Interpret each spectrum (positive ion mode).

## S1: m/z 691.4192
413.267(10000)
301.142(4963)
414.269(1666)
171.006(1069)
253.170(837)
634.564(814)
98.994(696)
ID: Likely formula C40H60O8 ([M+Na]+, ion C40H60NaO8+). Retention 4.3 min.
Assigned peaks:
- 301.142: C16H22NaO4+
- 413.267: C24H38NaO4+

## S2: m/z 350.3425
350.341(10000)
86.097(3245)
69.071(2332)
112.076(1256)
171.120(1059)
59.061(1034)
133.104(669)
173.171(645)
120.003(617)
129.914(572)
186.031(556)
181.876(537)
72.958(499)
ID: Formula candidates: C23H44NO+ (38% of fragment height). The first would be C23H43NO as [M+H]+. Under C23H44NO+: peaks explained: 112.076 C6H10NO+, 86.097 C5H12N+, 69.071 C5H9+. Retention 4.4 min.

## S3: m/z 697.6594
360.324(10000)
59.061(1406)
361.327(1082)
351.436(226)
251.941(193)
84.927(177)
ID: Best ion formula, uncertain: C44H86N2NaO2+. Retention 4.6 min.
Assigned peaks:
- 59.061: C2H7N2+
- 360.324: C22H43NNaO+

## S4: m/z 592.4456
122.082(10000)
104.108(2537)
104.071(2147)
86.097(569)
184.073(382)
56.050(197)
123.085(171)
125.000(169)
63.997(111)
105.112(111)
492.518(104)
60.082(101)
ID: Low-mass fragments fit 122.082 C4H12NO3+, 104.108 C5H14NO+, 104.071 C4H10NO2+, 86.097 C5H12N+. Formula candidates: C35H59N3NaO3+ (82% of fragment height). Retention 4.9 min.

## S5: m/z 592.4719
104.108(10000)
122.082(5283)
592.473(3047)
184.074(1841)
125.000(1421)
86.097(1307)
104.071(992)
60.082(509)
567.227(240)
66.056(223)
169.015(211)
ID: Likely the lipid LPC O-24:1 (C32H66NO6P, [M+H]+). Retention 5.0 min.
Assigned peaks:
- 60.082: C3H10N+
- 86.097: C5H12N+
- 104.071: C4H10NO2+
- 104.108: C5H14NO+
- 122.082: C4H12NO3+
- 125.000: C2H6O4P+
- 184.074: C5H15NO4P+
- 592.473: C32H67NO6P+ precursor

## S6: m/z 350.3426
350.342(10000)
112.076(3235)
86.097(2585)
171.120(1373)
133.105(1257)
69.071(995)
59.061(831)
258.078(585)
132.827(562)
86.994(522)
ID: Likely formula C23H43NO ([M+H]+, ion C23H44NO+). Class: Piperidines. Retention 5.1 min.
Assigned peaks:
- 69.071: C5H9+
- 86.097: C5H12N+
- 112.076: C6H10NO+
- 350.342: C23H44NO+ precursor

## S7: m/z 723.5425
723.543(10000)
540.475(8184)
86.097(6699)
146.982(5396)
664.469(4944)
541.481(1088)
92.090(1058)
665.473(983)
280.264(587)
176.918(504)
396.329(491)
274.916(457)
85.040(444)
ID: Ion formula C39H77N2NaO6P+; adduct and structure open. Class: Sphingolipids. Retention 6.1 min.
Assigned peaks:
- 85.040: C3H5N2O+
- 86.097: C5H12N+
- 146.982: C2H5NaO4P+
- 280.264: C16H35NNaO+
- 396.329: C27H42NO+
- 664.469: C36H68NNaO6P+
- 723.543: C39H77N2NaO6P+ precursor

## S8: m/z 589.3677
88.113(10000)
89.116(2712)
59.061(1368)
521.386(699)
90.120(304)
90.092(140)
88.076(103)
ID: Low-mass fragments fit 88.113 C5H14N+, 59.061 C2H7N2+. Retention 6.2 min.

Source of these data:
Organism: Homo sapiens
Material: plasma
Method: positive mode (ESI+)
Extract: chloroform/methanol (2:1)
Dataset: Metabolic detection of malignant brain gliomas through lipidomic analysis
Keywords: Malignant brain gliomas, Lipidomics
Accession: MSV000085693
